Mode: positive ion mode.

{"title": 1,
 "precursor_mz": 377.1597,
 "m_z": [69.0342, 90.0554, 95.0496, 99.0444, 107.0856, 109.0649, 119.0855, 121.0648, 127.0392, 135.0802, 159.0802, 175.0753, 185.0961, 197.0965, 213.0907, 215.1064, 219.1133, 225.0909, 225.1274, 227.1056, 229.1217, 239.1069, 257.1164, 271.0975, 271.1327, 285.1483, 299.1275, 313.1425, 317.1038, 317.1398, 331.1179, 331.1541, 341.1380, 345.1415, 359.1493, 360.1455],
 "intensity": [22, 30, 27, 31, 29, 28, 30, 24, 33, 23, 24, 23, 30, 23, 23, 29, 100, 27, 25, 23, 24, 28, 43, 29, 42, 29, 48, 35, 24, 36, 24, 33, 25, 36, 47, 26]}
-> Neutral losses: H2O to 359.1493, CH2O2 to 331.1541, C2H4O2 to 317.1398, C6H10O5 to 215.1064. Fragments with one fitting formula: 127.0392 C6H7O3+, 119.0855 C9H11+, 109.0649 C7H9O+, 107.0856 C8H11+, 99.0444 C5H7O2+, 95.0496 C6H7O+, 90.0554 C3H8NO2+, 69.0342 C4H5O+. Retention 5.8 min.

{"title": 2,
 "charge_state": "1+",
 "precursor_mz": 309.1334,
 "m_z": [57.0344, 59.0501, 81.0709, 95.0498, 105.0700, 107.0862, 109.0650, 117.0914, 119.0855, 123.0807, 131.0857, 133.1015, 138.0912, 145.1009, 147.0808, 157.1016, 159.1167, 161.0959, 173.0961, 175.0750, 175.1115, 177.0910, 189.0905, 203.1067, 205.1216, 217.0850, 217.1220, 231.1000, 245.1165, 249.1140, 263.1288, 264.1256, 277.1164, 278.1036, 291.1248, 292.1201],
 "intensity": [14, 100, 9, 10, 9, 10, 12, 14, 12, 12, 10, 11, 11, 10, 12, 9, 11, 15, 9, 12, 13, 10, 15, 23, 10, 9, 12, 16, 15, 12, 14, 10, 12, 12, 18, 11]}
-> C16H21O6+; most likely C16H20O6 as [M+H]+. No structure assigned. Estimated probability 0.88. Retention 5.8 min.
Peak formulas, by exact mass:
- 57.0344: C3H5O+
- 59.0501: C3H7O+
- 81.0709: C6H9+
- 95.0498: C6H7O+
- 105.0700: C8H9+
- 107.0862: C8H11+
- 109.0650: C7H9O+
- 117.0914: C6H13O2+ loss of C10H8O4
- 119.0855: C9H11+ loss of C7H10O6
- 131.0857: C10H11+ loss of C6H10O6
- 145.1009: C11H13+ loss of C5H8O6
- 147.0808: C10H11O+ loss of C6H10O5
- 157.1016: C12H13+ loss of C4H8O6
- 159.1167: C12H15+ loss of C4H6O6
- 161.0959: C11H13O+ loss of C5H8O5
- 173.0961: C12H13O+ loss of C4H8O5
- 175.0750: C11H11O2+ loss of C5H10O4
- 175.1115: C12H15O+ loss of C4H6O5
- 177.0910: C11H13O2+ loss of C5H8O4
- 203.1067: C13H15O2+ loss of C3H6O4
- 249.1140: C14H17O4+ loss of C2H4O2
- 263.1288: C15H19O4+ loss of CH2O2
- 291.1248: C16H19O5+ loss of H2O

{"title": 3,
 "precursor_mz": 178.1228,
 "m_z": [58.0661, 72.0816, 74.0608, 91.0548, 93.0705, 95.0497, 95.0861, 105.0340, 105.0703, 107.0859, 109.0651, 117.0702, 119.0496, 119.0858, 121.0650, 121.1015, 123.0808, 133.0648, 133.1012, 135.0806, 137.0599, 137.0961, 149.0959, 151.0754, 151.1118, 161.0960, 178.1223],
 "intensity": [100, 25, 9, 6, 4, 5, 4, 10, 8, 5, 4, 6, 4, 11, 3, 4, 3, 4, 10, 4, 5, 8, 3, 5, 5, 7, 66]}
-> C11H16NO+; most likely C11H15NO as [M+H]+. No structure assigned. Estimated probability 0.71. Retention 5.9 min.
Peak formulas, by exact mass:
- 58.0661: C3H8N+ loss of C8H8O
- 72.0816: C4H10N+ loss of C7H6O
- 74.0608: C3H8NO+ loss of C8H8
- 91.0548: C7H7+ loss of C4H9NO
- 93.0705: C7H9+ loss of C4H7NO
- 95.0497: C6H7O+ loss of C5H9N
- 105.0340: C7H5O+ loss of C4H11N
- 105.0703: C8H9+ loss of C3H7NO
- 107.0859: C8H11+ loss of C3H5NO
- 117.0702: C9H9+ loss of C2H7NO
- 119.0858: C9H11+ loss of C2H5NO
- 137.0961: C9H13O+ loss of C2H3N
- 151.1118: C10H15O+ loss of HCN
- 161.0960: C11H13O+ loss of NH3
- 178.1223: C11H16NO+ precursor

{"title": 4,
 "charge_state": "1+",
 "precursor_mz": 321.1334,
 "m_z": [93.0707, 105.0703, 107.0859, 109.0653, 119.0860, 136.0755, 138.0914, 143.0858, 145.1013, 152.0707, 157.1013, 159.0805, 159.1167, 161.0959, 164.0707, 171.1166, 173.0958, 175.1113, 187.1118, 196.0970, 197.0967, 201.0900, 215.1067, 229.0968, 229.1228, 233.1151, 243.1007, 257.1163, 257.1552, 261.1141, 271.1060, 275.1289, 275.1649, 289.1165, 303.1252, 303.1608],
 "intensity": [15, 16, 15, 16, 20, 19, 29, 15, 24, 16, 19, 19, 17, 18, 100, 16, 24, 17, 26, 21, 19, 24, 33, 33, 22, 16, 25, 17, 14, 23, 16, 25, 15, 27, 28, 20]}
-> Neutral losses: CH2O2 to 275.1289, C2H4O2 to 261.1141, C6H10O5 to 159.0805, C6H8O6 to 145.1013. Fragments with one fitting formula: 159.1167 C12H15+, 157.1013 C12H13+, 145.1013 C11H13+, 143.0858 C11H11+, 119.0860 C9H11+, 109.0653 C7H9O+, 107.0859 C8H11+, 105.0703 C8H9+, 93.0707 C7H9+. Retention 5.9 min.

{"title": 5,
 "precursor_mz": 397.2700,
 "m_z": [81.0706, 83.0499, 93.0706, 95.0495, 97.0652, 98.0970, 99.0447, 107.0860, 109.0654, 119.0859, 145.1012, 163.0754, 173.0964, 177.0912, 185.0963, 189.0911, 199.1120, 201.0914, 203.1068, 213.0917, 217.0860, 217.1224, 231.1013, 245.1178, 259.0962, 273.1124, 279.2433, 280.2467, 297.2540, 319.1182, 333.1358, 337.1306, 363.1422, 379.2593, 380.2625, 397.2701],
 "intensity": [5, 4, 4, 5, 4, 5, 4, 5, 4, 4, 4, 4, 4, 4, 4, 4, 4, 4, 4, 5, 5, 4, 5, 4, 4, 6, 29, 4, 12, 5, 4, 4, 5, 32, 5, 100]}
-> Best ion formula, uncertain: C21H37N2O5+. A better scan would help confirm this. Estimated probability 0.71. Retention 5.9 min.
Peak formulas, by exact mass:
- 81.0706: C6H9+
- 83.0499: C5H7O+
- 93.0706: C7H9+
- 95.0495: C6H7O+
- 97.0652: C6H9O+
- 98.0970: C6H12N+
- 99.0447: C5H7O2+
- 107.0860: C8H11+
- 109.0654: C7H9O+
- 119.0859: C9H11+
- 145.1012: C11H13+
- 163.0754: C10H11O2+
- 173.0964: C12H13O+
- 177.0912: C11H13O2+
- 185.0963: C13H13O+
- 189.0911: C12H13O2+
- 199.1120: C14H15O+ loss of C7H22N2O4
- 201.0914: C13H13O2+ loss of C8H24N2O3
- 203.1068: C13H15O2+ loss of C8H22N2O3
- 213.0917: C14H13O2+ loss of C7H24N2O3
- 217.0860: C13H13O3+ loss of C8H24N2O2
- 217.1224: C14H17O2+ loss of C7H20N2O3
- 279.2433: C17H31N2O+ loss of C4H6O4
- 297.2540: C17H33N2O2+ loss of C4H4O3
- 379.2593: C21H35N2O4+ loss of H2O
- 397.2701: C21H37N2O5+ precursor

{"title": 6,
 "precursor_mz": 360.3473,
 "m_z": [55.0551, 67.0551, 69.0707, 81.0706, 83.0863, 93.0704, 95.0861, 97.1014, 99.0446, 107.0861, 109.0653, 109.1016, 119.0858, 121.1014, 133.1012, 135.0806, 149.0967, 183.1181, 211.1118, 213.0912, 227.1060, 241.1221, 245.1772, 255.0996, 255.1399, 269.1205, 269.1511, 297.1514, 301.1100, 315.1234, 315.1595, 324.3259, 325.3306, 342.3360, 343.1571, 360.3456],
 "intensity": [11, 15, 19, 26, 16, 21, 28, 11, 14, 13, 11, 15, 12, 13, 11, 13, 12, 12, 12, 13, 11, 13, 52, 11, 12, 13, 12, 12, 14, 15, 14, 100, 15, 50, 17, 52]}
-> C21H46NO3+; most likely C21H45NO3 as [M+H]+. No structure assigned. Retention 5.9 min.

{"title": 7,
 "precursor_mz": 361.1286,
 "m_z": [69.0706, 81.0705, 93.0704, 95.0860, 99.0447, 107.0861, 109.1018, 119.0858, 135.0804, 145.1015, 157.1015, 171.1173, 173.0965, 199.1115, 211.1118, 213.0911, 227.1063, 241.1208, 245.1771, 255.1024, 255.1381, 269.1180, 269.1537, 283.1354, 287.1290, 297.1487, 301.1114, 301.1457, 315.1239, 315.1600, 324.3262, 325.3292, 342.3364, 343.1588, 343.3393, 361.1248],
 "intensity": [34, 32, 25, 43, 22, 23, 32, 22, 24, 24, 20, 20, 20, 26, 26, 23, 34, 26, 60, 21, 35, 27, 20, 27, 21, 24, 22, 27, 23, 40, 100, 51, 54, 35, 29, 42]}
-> Ion formula C19H21O7+; adduct and structure open. A better scan would help confirm this. Estimated probability 0.94. Retention 5.9 min.
Peak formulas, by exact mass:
- 69.0706: C5H9+
- 81.0705: C6H9+
- 93.0704: C7H9+
- 95.0860: C7H11+
- 99.0447: C5H7O2+
- 107.0861: C8H11+
- 109.1018: C8H13+
- 119.0858: C9H11+
- 135.0804: C9H11O+
- 145.1015: C11H13+
- 157.1015: C12H13+
- 171.1173: C13H15+ loss of C6H6O7
- 173.0965: C12H13O+ loss of C7H8O6
- 199.1115: C14H15O+ loss of C5H6O6
- 211.1118: C15H15O+ loss of C4H6O6
- 213.0911: C14H13O2+ loss of C5H8O5
- 255.1024: C16H15O3+ loss of C3H6O4
- 255.1381: C17H19O2+ loss of C2H2O5
- 269.1180: C17H17O3+ loss of C2H4O4
- 287.1290: C17H19O4+ loss of C2H2O3
- 315.1239: C18H19O5+ loss of CH2O2

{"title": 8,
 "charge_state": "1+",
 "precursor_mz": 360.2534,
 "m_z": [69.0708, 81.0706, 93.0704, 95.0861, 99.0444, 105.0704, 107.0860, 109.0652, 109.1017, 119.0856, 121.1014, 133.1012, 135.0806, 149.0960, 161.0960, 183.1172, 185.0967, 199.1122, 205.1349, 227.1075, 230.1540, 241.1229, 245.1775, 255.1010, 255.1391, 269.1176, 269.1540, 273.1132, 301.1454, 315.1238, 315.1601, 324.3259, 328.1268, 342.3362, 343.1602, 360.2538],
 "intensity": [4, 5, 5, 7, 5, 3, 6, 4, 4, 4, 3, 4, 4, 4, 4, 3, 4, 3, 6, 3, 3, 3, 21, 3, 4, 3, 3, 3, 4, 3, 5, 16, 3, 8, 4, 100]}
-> Best ion formula, uncertain: C22H34NO3+. Estimated probability 0.88. Retention 5.9 min.
Peak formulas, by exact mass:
- 69.0708: C5H9+
- 81.0706: C6H9+
- 93.0704: C7H9+
- 95.0861: C7H11+
- 99.0444: C5H7O2+
- 105.0704: C8H9+
- 107.0860: C8H11+
- 109.0652: C7H9O+
- 109.1017: C8H13+
- 119.0856: C9H11+
- 135.0806: C9H11O+
- 149.0960: C10H13O+
- 161.0960: C11H13O+ loss of C11H21NO2
- 183.1172: C14H15+ loss of C8H19NO3
- 185.0967: C13H13O+ loss of C9H21NO2
- 199.1122: C14H15O+ loss of C8H19NO2
- 230.1540: C15H20NO+ loss of C7H14O2
- 245.1775: C16H23NO+•
- 360.2538: C22H34NO3+ precursor

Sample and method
Listed for the study as a whole: Synechococcus, environmental samples
MS platform: Q Exactive
Method: Pos mode, MS2
Study: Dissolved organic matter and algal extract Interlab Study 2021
Tags: Marine water, Phytoplankton
